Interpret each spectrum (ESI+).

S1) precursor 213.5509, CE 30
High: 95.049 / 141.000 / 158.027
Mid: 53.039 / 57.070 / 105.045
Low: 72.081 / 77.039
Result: Not annotated. Observed at 334 s.

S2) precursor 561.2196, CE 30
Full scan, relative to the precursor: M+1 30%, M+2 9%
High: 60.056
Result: Best ion formula, uncertain: C26H33N4O10+. Observed at 368 s.

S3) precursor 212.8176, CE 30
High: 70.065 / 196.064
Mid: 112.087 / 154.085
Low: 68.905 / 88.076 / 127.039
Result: No annotation. Observed at 395 s.

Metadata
Sample origin: Arabidopsis thaliana
Mass spectrometer: Thermo Q Exactive HF hybrid Orbitrap
Material: plant tissue
Method: HILIC amide, positive mode
Dataset: Arabidopsis Nit1 knockout metabolomics
